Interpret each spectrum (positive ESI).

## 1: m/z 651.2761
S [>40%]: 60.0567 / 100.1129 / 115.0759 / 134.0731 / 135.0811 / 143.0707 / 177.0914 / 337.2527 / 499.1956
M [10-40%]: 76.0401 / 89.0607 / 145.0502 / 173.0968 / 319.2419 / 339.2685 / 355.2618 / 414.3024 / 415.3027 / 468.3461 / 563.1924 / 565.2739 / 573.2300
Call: Candidate ion formulas, none certain: C31H43N2O13+, score 0.25. Mass differences fit C6H6 to 573.2300. Fragments with one fitting formula: 145.0502 C6H9O4+, 135.0811 C9H11O+, 115.0759 C6H11O2+, 100.1129 C6H14N+, 89.0607 C4H9O2+, 76.0401 C2H6NO2+. Commonly read as 89.0607 (polyethylene glycol unit), though other structures fit. Retention time: 800 s.

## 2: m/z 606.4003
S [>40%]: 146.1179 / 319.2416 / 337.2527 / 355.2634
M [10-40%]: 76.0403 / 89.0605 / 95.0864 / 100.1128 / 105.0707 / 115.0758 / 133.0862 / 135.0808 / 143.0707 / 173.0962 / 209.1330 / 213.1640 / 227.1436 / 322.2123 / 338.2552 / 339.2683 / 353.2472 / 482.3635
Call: Tentative composition C34H56NO8+. Retention time: 801 s.
Annotated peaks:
482.3635 C31H48NO3+ (C3H8O5 lost)
355.2634 C24H35O2+
339.2683 C24H35O+
337.2527 C24H33O+
227.1436 C16H19O+
213.1640 C16H21+
209.1330 C16H17+
173.0962 C12H13O+
146.1179 C7H16NO2+
135.0808 C9H11O+
115.0758 C6H11O2+
105.0707 C8H9+
100.1128 C6H14N+
95.0864 C7H11+
76.0403 C2H6NO2+

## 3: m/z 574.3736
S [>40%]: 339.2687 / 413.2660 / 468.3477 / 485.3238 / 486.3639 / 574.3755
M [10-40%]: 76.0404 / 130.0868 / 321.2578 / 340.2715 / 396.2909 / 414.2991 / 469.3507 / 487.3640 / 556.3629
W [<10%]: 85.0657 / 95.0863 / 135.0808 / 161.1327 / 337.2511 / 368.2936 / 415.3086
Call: Tentative composition C33H52NO7+. Retention time: 802 s.

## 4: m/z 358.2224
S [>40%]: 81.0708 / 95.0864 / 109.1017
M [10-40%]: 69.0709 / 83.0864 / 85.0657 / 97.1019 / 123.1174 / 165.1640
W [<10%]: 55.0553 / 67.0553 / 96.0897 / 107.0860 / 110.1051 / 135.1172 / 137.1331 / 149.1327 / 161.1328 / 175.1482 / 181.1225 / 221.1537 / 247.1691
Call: Likely formula C18H28O6 ([M+NH4]+, ion C18H32NO6+). Retention time: 803 s.
Annotated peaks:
247.1691 C16H23O2+ (C2H9NO4 lost)
221.1537 C14H21O2+ (C4H11NO4 lost)
165.1640 C12H21+ (C6H11NO6 lost)
161.1328 C12H17+ (C6H15NO6 lost)
149.1327 C11H17+
137.1331 C10H17+
135.1172 C10H15+
123.1174 C9H15+
109.1017 C8H13+
107.0860 C8H11+
97.1019 C7H13+
95.0864 C7H11+
85.0657 C5H9O+
83.0864 C6H11+
81.0708 C6H9+
69.0709 C5H9+
67.0553 C5H7+
55.0553 C4H7+

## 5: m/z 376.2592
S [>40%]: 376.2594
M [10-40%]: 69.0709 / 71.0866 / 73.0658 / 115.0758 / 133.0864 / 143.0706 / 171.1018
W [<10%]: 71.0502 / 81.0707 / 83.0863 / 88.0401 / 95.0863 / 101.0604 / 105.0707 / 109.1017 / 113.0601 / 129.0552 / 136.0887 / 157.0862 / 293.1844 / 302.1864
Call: Likely formula C21H33N3O3 ([M+H]+, ion C21H34N3O3+). Retention time: 803 s.
Candidates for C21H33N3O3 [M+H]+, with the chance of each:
CC(C)(C)C(=O)Nc1cc(NC(=O)C(C)(C)C)cc(NC(=O)C(C)(C)C)c1 0.22
other 0.78
Annotated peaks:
376.2594 precursor
302.1864 C17H24N3O2+ (C4H10O lost)
171.1018 C9H15O3+
157.0862 C8H13O3+
129.0552 C6H9O3+
115.0758 C6H11O2+
113.0601 C6H9O2+
109.1017 C8H13+
105.0707 C8H9+
101.0604 C5H9O2+
95.0863 C7H11+
88.0401 C3H6NO2+
83.0863 C6H11+
81.0707 C6H9+
73.0658 C4H9O+
71.0866 C5H11+
71.0502 C4H7O+
69.0709 C5H9+

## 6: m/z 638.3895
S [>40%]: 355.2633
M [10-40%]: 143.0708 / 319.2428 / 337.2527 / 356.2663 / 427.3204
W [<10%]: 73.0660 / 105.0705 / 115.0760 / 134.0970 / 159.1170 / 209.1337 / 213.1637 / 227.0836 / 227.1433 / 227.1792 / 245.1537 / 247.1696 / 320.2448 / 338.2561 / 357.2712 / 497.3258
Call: Likely formula C34H52O10 ([M+NH4]+, ion C34H56NO10+). Another ion of the same compound would help confirm this. Retention time: 805 s.
Annotated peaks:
497.3258 C31H45O5+ (C3H11NO5 lost)
427.3204 C28H43O3+
355.2633 C24H35O2+
337.2527 C24H33O+
319.2428 C24H31+
245.1537 C16H21O2+
227.1433 C16H19O+
213.1637 C16H21+
209.1337 C16H17+
159.1170 C12H15+
115.0760 C6H11O2+
105.0705 C8H9+

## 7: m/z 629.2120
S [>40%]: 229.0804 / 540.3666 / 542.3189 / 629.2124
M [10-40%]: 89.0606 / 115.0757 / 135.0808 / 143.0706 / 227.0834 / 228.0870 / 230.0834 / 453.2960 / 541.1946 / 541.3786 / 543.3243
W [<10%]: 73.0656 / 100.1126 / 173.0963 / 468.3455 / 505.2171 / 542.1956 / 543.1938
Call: Fragments with one fitting formula: 135.0808 C9H11O+, 115.0757 C6H11O2+, 100.1126 C6H14N+, 89.0606 C4H9O2+, 73.0656 C4H9O+. Retention time: 805 s.

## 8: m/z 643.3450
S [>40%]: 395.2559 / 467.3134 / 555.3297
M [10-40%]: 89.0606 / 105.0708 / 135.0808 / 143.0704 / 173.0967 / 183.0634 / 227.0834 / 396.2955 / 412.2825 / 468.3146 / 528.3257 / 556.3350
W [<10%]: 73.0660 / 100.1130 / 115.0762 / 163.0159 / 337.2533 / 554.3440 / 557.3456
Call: Likely formula C34H52O10 ([M+Na]+, ion C34H52NaO10+). Retention time: 807 s.
Annotated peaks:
557.3456 C31H50NaO7+ (C3H2O3 lost)
555.3297 C31H48NaO7+ (C3H4O3 lost)
467.3134 C28H44NaO4+ (C6H8O6 lost)
395.2559 C24H36NaO3+
337.2533 C24H33O+
183.0634 C7H12NaO4+
173.0967 C12H13O+
135.0808 C9H11O+
115.0762 C6H11O2+
105.0708 C8H9+
73.0660 C4H9O+

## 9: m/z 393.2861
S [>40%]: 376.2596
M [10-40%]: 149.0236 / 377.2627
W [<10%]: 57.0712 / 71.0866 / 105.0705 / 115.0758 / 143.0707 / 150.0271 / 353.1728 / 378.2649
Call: Tentative composition C21H37N4O3+. Retention time: 808 s.
Candidates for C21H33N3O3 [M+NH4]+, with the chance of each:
CC(C)(C)C(=O)Nc1cc(NC(=O)C(C)(C)C)cc(NC(=O)C(C)(C)C)c1 0.25
other 0.75
Annotated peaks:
376.2596 C21H34N3O3+ (NH3 lost)
149.0236 C8H5O3+
115.0758 C6H11O2+
71.0866 C5H11+

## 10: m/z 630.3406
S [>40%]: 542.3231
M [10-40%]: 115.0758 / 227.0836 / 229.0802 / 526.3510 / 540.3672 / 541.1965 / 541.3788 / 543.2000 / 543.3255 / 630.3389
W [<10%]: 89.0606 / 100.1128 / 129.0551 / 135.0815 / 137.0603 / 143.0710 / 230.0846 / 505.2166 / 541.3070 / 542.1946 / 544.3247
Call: Tentative composition C33H53KNO8+. Another ion of the same compound would help confirm this. Retention time: 808 s.

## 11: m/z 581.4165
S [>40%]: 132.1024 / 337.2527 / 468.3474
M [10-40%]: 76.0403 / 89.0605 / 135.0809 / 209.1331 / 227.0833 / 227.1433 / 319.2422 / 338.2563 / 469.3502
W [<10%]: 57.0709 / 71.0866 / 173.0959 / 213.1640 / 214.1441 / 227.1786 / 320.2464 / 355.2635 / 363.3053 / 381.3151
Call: Likely formula C32H53NO7 ([M+NH4]+, ion C32H57N2O7+). Retention time: 809 s.
Annotated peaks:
468.3474 C30H46NO3+ (C2H11NO4 lost)
319.2422 C24H31+
227.1433 C16H19O+
214.1441 C11H20NO3+
213.1640 C16H21+
209.1331 C16H17+
173.0959 C12H13O+
135.0809 C9H11O+
132.1024 C6H14NO2+
76.0403 C2H6NO2+
71.0866 C5H11+
57.0709 C4H9+

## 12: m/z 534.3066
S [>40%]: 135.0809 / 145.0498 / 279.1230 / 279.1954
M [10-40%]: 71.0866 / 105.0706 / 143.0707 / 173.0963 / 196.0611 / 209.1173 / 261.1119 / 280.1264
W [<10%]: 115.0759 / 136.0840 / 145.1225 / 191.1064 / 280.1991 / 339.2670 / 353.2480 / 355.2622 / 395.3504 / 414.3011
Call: Fragments with one fitting formula: 135.0809 C9H11O+, 115.0759 C6H11O2+, 105.0706 C8H9+. Retention time: 809 s.

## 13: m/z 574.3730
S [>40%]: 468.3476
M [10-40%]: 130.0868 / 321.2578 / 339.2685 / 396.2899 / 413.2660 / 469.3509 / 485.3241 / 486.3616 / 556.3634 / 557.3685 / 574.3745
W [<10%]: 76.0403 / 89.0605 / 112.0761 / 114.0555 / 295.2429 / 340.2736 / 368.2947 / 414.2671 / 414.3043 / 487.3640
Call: Tentative composition C33H52NO7+. Retention time: 812 s.
Annotated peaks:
574.3745 precursor
556.3634 C33H50NO6+ (H2O lost)
486.3616 C30H48NO4+ (C3H4O3 lost)
468.3476 C30H46NO3+ (C3H6O4 lost)
396.2899 C26H38NO2+ (C7H14O5 lost)
368.2947 C25H38NO+
339.2685 C24H35O+
321.2578 C24H33+
295.2429 C22H31+
130.0868 C6H12NO2+
114.0555 C5H8NO2+
112.0761 C6H10NO+
76.0403 C2H6NO2+

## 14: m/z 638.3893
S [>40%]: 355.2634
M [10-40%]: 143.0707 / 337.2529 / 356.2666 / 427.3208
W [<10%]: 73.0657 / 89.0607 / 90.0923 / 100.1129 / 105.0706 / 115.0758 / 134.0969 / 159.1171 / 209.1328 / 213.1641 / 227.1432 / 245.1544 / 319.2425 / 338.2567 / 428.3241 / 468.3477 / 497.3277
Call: Tentative composition C34H56NO10+. Another ion of the same compound would help confirm this. Retention time: 815 s.
Annotated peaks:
497.3277 C31H45O5+ (C3H11NO5 lost)
427.3208 C28H43O3+
355.2634 C24H35O2+
337.2529 C24H33O+
319.2425 C24H31+
245.1544 C16H21O2+
227.1432 C16H19O+
213.1641 C16H21+
209.1328 C16H17+
159.1171 C12H15+
115.0758 C6H11O2+
105.0706 C8H9+

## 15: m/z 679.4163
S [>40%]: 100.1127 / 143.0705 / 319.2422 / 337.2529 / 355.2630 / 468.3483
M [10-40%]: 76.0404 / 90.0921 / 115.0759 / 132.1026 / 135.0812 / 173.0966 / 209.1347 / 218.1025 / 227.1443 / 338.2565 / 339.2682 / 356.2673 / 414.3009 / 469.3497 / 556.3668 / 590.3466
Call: Candidate ion formulas, none certain: C36H59N2O10+, score 0.20. Fragments with one fitting formula: 135.0812 C9H11O+, 132.1026 C6H14NO2+, 115.0759 C6H11O2+, 100.1127 C6H14N+, 90.0921 C4H12NO+. Retention time: 817 s.

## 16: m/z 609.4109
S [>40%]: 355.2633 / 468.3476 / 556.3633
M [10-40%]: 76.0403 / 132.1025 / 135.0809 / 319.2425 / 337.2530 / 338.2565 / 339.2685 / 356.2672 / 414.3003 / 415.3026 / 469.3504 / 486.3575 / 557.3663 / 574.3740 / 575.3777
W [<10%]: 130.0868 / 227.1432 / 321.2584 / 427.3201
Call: Likely formula C33H53NO8 ([M+NH4]+, ion C33H57N2O8+). Retention time: 818 s.
Candidates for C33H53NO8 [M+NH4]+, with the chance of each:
CC(CCC(=O)NCC(=O)O)C1CCC2C3CCC4CC(OC(=O)CCCCCC(=O)O)CCC4(C)C3CC(O)C12C (in silico) 0.05
CC(CCC(=O)NCC(=O)O)C1CCC2C3C(O)CC4CC(OC(=O)CCCCCC(=O)O)CCC4(C)C3CCC12C (in silico) 0.05
other 0.90
Annotated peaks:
574.3740 C33H52NO7+ (H2O + NH3 lost)
556.3633 C33H50NO6+ (2 H2O + NH3 lost)
468.3476 C30H46NO3+ (C3H11NO5 lost)
414.3003 C26H40NO3+ (C7H17NO5 lost)
355.2633 C24H35O2+
339.2685 C24H35O+
321.2584 C24H33+
319.2425 C24H31+
227.1432 C16H19O+
135.0809 C9H11O+
132.1025 C6H14NO2+
130.0868 C6H12NO2+
76.0403 C2H6NO2+

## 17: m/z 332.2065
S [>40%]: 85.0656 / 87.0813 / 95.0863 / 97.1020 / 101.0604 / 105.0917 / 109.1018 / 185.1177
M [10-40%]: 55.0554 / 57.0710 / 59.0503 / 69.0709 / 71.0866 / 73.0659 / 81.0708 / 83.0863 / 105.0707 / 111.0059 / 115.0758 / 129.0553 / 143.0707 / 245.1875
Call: Likely formula C16H26O6 ([M+NH4]+, ion C16H30NO6+). Retention time: 818 s.
Annotated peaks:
185.1177 C10H17O3+ (C6H13NO3 lost)
129.0553 C6H9O3+
115.0758 C6H11O2+
109.1018 C8H13+
105.0917 C5H13O2+
105.0707 C8H9+
101.0604 C5H9O2+
97.1020 C7H13+
95.0863 C7H11+
87.0813 C5H11O+
85.0656 C5H9O+
83.0863 C6H11+
81.0708 C6H9+
73.0659 C4H9O+
71.0866 C5H11+
69.0709 C5H9+
59.0503 C3H7O+
57.0710 C4H9+
55.0554 C4H7+

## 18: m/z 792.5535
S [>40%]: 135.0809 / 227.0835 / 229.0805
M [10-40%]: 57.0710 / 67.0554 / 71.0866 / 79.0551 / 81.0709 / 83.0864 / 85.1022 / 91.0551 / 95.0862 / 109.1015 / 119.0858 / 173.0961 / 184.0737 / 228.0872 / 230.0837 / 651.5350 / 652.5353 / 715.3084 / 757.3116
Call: Composition C45H79NO8P+; not identified further. Retention time: 819 s.
Annotated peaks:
227.0835 C11H16O3P+
184.0737 C5H15NO4P+
173.0961 C12H13O+
135.0809 C9H11O+
119.0858 C9H11+
109.1015 C8H13+
95.0862 C7H11+
91.0551 C7H7+
85.1022 C6H13+
83.0864 C6H11+
81.0709 C6H9+
79.0551 C6H7+
71.0866 C5H11+
67.0554 C5H7+
57.0710 C4H9+

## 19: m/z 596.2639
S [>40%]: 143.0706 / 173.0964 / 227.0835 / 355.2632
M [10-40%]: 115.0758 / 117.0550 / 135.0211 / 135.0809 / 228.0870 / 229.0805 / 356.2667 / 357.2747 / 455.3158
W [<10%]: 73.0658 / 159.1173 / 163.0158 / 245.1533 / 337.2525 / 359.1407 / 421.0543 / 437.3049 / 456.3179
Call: Likely formula C30H39ClO9 ([M+NH4]+, ion C30H43ClNO9+). Likely class: Benzene and substituted derivatives. Retention time: 819 s.
Annotated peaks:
455.3158 C29H43O4+ (CClNO5 lost)
437.3049 C29H41O3+ (CH2ClNO6 lost)
359.1407 C21H24ClO3+
355.2632 C24H35O2+
227.0835 C12H16ClO2+
173.0964 C12H13O+
163.0158 C6H8ClO3+
159.1173 C12H15+
135.0809 C9H11O+
135.0211 C5H8ClO2+
117.0550 C5H9O3+
115.0758 C6H11O2+
73.0658 C4H9O+

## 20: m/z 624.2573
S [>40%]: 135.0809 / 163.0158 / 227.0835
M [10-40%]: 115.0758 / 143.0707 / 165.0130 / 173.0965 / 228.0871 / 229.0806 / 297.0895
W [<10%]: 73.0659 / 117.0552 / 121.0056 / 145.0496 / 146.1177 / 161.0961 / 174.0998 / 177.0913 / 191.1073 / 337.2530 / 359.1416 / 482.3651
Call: Fragments with one fitting formula: 135.0809 C9H11O+, 117.0552 C5H9O3+, 115.0758 C6H11O2+. Retention time: 819 s.

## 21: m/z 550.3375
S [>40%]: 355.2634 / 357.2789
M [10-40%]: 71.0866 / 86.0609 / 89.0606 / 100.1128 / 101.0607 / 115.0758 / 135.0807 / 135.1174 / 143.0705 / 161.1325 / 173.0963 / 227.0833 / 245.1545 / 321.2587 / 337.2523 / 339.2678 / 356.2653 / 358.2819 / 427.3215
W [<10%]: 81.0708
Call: Tentative composition C30H48NO8+. Retention time: 822 s.
Annotated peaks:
427.3215 C28H43O3+ (C2H5NO5 lost)
357.2789 C24H37O2+ (C6H11NO6 lost)
355.2634 C24H35O2+ (C6H13NO6 lost)
321.2587 C24H33+
245.1545 C16H21O2+
173.0963 C12H13O+
161.1325 C12H17+
135.1174 C10H15+
135.0807 C9H11O+
115.0758 C6H11O2+
101.0607 C5H9O2+
100.1128 C6H14N+
86.0609 C4H8NO+
81.0708 C6H9+
71.0866 C5H11+

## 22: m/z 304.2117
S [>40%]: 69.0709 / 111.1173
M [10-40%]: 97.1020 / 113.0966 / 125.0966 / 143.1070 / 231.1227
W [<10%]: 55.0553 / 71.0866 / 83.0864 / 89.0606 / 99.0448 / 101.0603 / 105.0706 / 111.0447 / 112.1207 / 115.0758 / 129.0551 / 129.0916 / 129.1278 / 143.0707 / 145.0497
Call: Likely formula C15H26O5 ([M+NH4]+, ion C15H30NO5+). Retention time: 822 s.
Annotated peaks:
231.1227 C11H19O5+ (C4H11N lost)
145.0497 C6H9O4+ (C9H21NO lost)
143.1070 C8H15O2+ (C7H15NO3 lost)
129.1278 C8H17O+ (C7H13NO4 lost)
129.0916 C7H13O2+ (C8H17NO3 lost)
129.0551 C6H9O3+ (C9H21NO2 lost)
125.0966 C8H13O+ (C7H17NO4 lost)
113.0966 C7H13O+ (C8H17NO4 lost)
111.1173 C8H15+ (C7H15NO5 lost)
105.0706 C8H9+ (C7H21NO5 lost)
101.0603 C5H9O2+
97.1020 C7H13+
89.0606 C4H9O2+
83.0864 C6H11+
71.0866 C5H11+
69.0709 C5H9+
55.0553 C4H7+

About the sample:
Source: Fusarium fujikuroi
Acquired on: Q Exactive
Study design: Fusarium fujikuroi was grown in high- or low-nitrogen ICI medium, with or without conditioned medium from Ralstonia solanacearum GMI1000 or its ralsolamycin-deficient ΔrmyA mutant. The study asks how the bacterial lipopeptide ralsolamycin changes fungal secondary metabolite production.
Sample: material: culture extract; medium: high-nitrogen ICI medium (60 mM NH4NO3); treatment: conditioned medium of R. solanacearum GMI1000 (ralsolamycin producer)
Data set: Fusarium
Tags: Co-Culture 10% ICI 100% ICI
